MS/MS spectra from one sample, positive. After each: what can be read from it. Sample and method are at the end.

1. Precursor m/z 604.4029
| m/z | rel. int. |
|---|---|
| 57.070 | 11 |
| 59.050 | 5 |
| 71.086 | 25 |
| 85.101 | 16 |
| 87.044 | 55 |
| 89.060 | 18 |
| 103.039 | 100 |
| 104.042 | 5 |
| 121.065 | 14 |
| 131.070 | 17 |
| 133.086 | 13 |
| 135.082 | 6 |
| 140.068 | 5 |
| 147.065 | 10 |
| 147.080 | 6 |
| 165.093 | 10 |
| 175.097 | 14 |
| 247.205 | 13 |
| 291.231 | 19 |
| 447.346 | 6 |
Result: [M+NH4]+ of C31H54O10; a weak lead is CCCCCCCCCc1ccc(OCCOCCOCCOCCOCCOCCOCCOCC(=O)O)cc1 or something close to it. Class: Phenol ethers. Retention 5.4 min.
Assigned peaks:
  447.346 C28H47O4+
  291.231 C19H31O2+
  247.205 C17H27O+
  175.097 C8H15O4+
  147.080 C10H11O+
  147.065 C6H11O4+
  133.086 C6H13O3+
  131.070 C6H11O3+
  121.065 C8H9O+
  103.039 C4H7O3+
  89.060 C4H9O2+
  87.044 C4H7O2+
  85.101 C6H13+
  71.086 C5H11+
  59.050 C3H7O+
  57.070 C4H9+
Candidates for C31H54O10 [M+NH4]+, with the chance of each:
  39% CCCCCCCCCc1ccc(OCCOCCOCCOCCOCCOCCOCCOCC(=O)O)cc1
  5% CCC(C)CCC(CC)c1ccc(OCCOCCOCCOCCOCCOCCOCCOCC(=O)O)cc1
  3% CCCCCCC(C)(C)c1ccc(OCCOCCOCCOCCOCCOCCOCCOCC(=O)O)cc1 (in silico)
  53% none of these

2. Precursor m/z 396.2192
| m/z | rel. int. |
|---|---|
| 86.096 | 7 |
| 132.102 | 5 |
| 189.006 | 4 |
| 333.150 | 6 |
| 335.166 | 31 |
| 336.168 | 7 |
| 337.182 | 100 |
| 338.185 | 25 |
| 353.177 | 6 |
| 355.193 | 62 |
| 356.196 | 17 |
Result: Low-mass fragments fit 86.096 C5H12N+. Tentative formulas, best first: C24H30NO4+ (score 0.50, explains 72%); C21H34NO4S+ (score 0.37, explains 71%). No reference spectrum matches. Retention 5.5 min.

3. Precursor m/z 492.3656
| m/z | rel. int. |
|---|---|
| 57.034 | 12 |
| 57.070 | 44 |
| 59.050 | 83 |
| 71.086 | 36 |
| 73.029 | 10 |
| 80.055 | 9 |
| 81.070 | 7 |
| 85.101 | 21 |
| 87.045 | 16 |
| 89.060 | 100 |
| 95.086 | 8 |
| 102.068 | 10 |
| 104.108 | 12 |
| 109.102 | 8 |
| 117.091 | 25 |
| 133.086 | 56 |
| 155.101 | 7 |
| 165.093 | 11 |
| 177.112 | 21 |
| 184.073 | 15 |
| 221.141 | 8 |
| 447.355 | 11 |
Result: Low-mass fragments fit 104.108 C5H14NO+, 95.086 C7H11+, 89.060 C4H9O2+, 87.045 C4H7O2+, 85.101 C6H13+, 81.070 C6H9+, 73.029 C3H5O2+, 71.086 C5H11+, 59.050 C3H7O+, 57.070 C4H9+, 57.034 C3H5O+. Commonly read as 89.060 (polyethylene glycol unit), though other structures fit. Formula: undetermined. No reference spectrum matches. Retention 5.5 min.

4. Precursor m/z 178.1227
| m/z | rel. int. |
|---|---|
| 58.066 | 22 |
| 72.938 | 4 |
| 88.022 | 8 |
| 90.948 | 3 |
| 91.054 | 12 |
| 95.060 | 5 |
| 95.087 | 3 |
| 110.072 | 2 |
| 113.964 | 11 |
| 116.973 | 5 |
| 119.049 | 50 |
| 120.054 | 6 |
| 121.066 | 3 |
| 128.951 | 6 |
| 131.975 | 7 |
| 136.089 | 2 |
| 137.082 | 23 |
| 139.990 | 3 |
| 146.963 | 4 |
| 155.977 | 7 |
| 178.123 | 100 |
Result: Ion C11H16NO+, likely [M]+ of C11H16NO; structure open. Retention 5.5 min.
Assigned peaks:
  178.123 C11H16NO+ (precursor)
  119.049 C8H7O+
  95.087 C7H11+
  91.054 C7H7+
  58.066 C3H8N+
Candidates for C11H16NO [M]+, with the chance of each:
  34% (2-formylphenyl)methyl-trimethylazanium, C[N+](C)(C)Cc1ccccc1C=O
  18% trimethyl(phenacyl)azanium, C[N+](C)(C)CC(=O)c1ccccc1
  16% (3-formylphenyl)methyl-trimethylazanium, C[N+](C)(C)Cc1cccc(C=O)c1
  5% (4-formylphenyl)methyl-trimethylazanium, C[N+](C)(C)Cc1ccc(C=O)cc1
  27% none of these

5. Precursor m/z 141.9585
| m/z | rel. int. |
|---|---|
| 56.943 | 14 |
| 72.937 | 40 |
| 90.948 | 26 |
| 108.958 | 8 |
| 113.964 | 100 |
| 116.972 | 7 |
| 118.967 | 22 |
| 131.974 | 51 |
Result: Reads as inorganic or metal-containing ion. Retention 5.5 min.

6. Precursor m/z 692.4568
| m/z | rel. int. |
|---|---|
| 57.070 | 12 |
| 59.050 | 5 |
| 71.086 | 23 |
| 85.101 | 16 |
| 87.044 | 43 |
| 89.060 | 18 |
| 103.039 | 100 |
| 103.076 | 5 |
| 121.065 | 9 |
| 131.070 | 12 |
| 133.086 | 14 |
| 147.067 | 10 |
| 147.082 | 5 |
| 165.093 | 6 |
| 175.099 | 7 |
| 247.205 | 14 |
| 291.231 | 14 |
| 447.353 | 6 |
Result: [M+NH4]+ of C35H62O12; a weak lead is CCCCCCCCCc1ccc(OCCOCCOCCOCCOCCOCCOCCOCCOCCOCC(=O)O)cc1 or something close to it. Retention 5.4 min.
Assigned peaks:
  291.231 C19H31O2+
  247.205 C17H27O+
  133.086 C6H13O3+
  131.070 C6H11O3+
  121.065 C8H9O+
  103.076 C5H11O2+
  103.039 C4H7O3+
  89.060 C4H9O2+
  87.044 C4H7O2+
  85.101 C6H13+
  71.086 C5H11+
  59.050 C3H7O+
  57.070 C4H9+
Candidates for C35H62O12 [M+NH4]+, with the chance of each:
  42% CCCCCCCCCc1ccc(OCCOCCOCCOCCOCCOCCOCCOCCOCCOCC(=O)O)cc1
  6% CCC(C)CCC(CC)c1ccc(OCCOCCOCCOCCOCCOCCOCCOCCOCCOCC(=O)O)cc1
  52% none of these

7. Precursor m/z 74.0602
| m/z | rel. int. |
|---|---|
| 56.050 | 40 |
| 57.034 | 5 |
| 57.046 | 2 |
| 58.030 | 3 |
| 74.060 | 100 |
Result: Ion C3H8NO+, likely [M+H]+ of C3H7NO; structure open. Retention 5.6 min.
Assigned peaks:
  74.060 C3H8NO+ (precursor)
  58.030 C2H4NO+
  57.034 C3H5O+
  56.050 C3H6N+
Candidates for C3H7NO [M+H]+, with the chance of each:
  42% Aminoacetone, CC(=O)CN
  6% Acetone oxime, CC(C)=NO
  3% N-Methylacetamide, CNC(C)=O
  3% 3-Aminopropanal, NCCC=O
  46% none of these

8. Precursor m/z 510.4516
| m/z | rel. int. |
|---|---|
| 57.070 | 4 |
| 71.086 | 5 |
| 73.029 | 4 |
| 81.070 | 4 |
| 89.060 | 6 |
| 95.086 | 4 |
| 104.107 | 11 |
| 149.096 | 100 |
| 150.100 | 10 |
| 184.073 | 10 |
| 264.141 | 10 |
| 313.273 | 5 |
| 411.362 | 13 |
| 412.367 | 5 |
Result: Tentative formulas, best first: C31H60NO4+ (score 0.68, explains 78%). Under C31H60NO4+: assigned ions: 411.362 C29H47O+, 313.273 C19H37O3+, 149.096 C10H13O+, 104.107 C5H14NO+, 95.086 C7H11+, 81.070 C6H9+, 73.029 C3H5O2+, 71.086 C5H11+, 57.070 C4H9+. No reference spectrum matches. Retention 5.4 min.

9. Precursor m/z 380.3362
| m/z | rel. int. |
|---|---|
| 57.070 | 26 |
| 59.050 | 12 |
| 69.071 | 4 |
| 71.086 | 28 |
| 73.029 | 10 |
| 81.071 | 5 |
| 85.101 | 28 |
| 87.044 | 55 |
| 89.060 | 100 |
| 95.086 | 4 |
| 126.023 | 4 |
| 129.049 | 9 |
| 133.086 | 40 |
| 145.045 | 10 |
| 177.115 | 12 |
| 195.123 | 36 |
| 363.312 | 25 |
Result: Likely 3,6,9,12-Tetraoxatetracosan-1-ol, CCCCCCCCCCCCOCCOCCOCCOCCO or a close isomer (C20H42O5, [M+NH4]+). Class: Organooxygen compounds. Retention 5.6 min.
Assigned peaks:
  363.312 C20H43O5+
  195.123 C8H19O5+
  95.086 C7H11+
  87.044 C4H7O2+
  85.101 C6H13+
  81.071 C6H9+
  73.029 C3H5O2+
  71.086 C5H11+
  69.071 C5H9+
  59.050 C3H7O+
  57.070 C4H9+
Candidates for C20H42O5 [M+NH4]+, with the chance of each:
  75% 3,6,9,12-Tetraoxatetracosan-1-ol, CCCCCCCCCCCCOCCOCCOCCOCCO
  5% 2-[2-[2-[2-(5-methylundecoxy)ethoxy]ethoxy]ethoxy]ethanol, CCCCCCC(C)CCCCOCCOCCOCCOCCO
  20% none of these

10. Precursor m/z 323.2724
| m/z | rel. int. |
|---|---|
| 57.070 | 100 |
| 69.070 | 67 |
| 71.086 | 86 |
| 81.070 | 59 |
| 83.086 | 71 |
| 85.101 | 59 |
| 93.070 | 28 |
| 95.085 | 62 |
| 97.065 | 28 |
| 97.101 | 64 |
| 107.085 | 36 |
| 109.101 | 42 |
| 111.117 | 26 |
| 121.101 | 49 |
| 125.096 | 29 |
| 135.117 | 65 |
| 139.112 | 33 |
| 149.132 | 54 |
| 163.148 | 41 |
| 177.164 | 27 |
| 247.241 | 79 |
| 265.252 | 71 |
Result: Tentative composition C24H35+. A better scan would help confirm this. Retention 5.5 min.
Assigned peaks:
  247.241 C18H31+
  177.164 C13H21+
  163.148 C12H19+
  149.132 C11H17+
  135.117 C10H15+
  121.101 C9H13+
  111.117 C8H15+
  109.101 C8H13+
  107.085 C8H11+
  97.101 C7H13+
  95.085 C7H11+
  93.070 C7H9+
  85.101 C6H13+
  83.086 C6H11+
  81.070 C6H9+
  71.086 C5H11+
  69.070 C5H9+
  57.070 C4H9+

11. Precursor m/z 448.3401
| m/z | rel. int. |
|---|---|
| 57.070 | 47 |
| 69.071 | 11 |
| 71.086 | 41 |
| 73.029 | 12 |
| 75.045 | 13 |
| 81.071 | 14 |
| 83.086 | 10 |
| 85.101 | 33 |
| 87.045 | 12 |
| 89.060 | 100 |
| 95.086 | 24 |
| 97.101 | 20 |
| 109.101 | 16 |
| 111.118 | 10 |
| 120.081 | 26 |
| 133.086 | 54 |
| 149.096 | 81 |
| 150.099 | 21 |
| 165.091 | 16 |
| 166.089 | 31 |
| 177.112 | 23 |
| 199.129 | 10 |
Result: Tentative composition C27H46NO4+. A better scan would help confirm this. Retention 5.5 min.
Assigned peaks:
  165.091 C10H13O2+
  149.096 C10H13O+
  120.081 C8H10N+
  111.118 C8H15+
  109.101 C8H13+
  97.101 C7H13+
  95.086 C7H11+
  87.045 C4H7O2+
  85.101 C6H13+
  83.086 C6H11+
  81.071 C6H9+
  75.045 C3H7O2+
  73.029 C3H5O2+
  71.086 C5H11+
  69.071 C5H9+
  57.070 C4H9+

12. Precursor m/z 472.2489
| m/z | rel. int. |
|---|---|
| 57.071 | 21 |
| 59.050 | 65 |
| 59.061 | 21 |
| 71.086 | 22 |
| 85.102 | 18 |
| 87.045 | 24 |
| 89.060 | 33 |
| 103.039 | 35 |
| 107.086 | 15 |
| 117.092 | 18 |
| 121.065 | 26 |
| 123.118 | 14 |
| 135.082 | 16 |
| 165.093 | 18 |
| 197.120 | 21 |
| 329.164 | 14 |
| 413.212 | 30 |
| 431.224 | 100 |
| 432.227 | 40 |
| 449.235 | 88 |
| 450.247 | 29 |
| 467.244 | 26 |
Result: Tentative composition C23H39NO7P+. The call may need more than this one scan. Retention 5.4 min.
Assigned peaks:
  197.120 C14H15N+•
  121.065 C8H9O+
  117.092 C6H13O2+
  107.086 C8H11+
  103.039 C4H7O3+
  89.060 C4H9O2+
  87.045 C4H7O2+
  85.102 C6H13+
  71.086 C5H11+
  59.050 C3H7O+
  57.071 C4H9+

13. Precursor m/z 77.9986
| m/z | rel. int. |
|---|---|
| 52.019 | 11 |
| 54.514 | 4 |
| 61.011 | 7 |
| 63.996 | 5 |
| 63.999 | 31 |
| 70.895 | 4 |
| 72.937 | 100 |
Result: Reads as inorganic or metal-containing ion. A better scan would help confirm this. Retention 5.5 min.

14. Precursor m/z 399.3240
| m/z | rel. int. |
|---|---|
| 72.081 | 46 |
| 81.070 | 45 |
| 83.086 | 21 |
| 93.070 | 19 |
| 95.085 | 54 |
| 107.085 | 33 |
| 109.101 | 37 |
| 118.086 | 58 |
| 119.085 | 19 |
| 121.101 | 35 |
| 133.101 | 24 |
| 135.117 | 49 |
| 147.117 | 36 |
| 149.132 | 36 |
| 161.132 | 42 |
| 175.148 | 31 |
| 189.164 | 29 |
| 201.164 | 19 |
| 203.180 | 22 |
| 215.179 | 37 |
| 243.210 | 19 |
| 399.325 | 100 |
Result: The ion is C27H43O2+. Class: Steroids and steroid derivatives. Retention 5.4 min.
Assigned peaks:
  399.325 C27H43O2+ (precursor)
  243.210 C18H27+
  215.179 C16H23+
  203.180 C15H23+
  201.164 C15H21+
  189.164 C14H21+
  175.148 C13H19+
  161.132 C12H17+
  149.132 C11H17+
  147.117 C11H15+
  135.117 C10H15+
  133.101 C10H13+
  121.101 C9H13+
  119.085 C9H11+
  109.101 C8H13+
  107.085 C8H11+
  95.085 C7H11+
  93.070 C7H9+
  83.086 C6H11+
  81.070 C6H9+
Candidates, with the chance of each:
  11% 3-hydroxy-5-cholestenoic acid, CC(CCCC(C)C1CCC2C3CC=C4CC(O)CCC4(C)C3CCC12C)C(=O)O as [M+H-H2O]+
  8% 3beta,7beta-Dihydroxy-5beta-cholestan-26-oic acid, CC(CCCC(C)C1CCC2C3C(O)CC4CC(O)CCC4(C)C3CCC12C)C(=O)O as [M+H-2H2O]+
  3% CC(CCC(O)C(C)C(=O)O)C1CCC2C3CCC4CC(O)CCC4(C)C3CCC12C as [M+H-2H2O]+
  78% none of these

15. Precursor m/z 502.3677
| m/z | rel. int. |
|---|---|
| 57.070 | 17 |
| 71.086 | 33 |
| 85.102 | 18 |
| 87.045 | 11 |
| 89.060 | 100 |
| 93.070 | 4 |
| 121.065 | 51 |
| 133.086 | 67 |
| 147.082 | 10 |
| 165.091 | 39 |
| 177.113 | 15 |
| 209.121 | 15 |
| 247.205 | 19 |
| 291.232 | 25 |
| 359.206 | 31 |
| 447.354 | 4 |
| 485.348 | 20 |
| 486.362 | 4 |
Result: Low-mass fragments fit 89.060 C4H9O2+, 87.045 C4H7O2+, 85.102 C6H13+, 71.086 C5H11+, 57.070 C4H9+. Commonly read as 89.060 (polyethylene glycol unit), though other structures fit. Formula: undetermined. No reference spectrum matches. Retention 5.5 min.

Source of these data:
Organism or sample type: Mus musculus
Instrument: Q-Exactive
Preparation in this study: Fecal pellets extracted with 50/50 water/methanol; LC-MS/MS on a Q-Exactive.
Material: feces
Dose: 6 weeks
Extract: 50/50 water/methanol
Latitude and longitude as deposited: 32.84 N, 117.26 W
Medium: high-fat diet
Genotype: LDLR knockout
Setting: On counter
Treatment: room air control
Time: collection 8
Cage: 8
Dataset: Mouse Fecal Metabolites
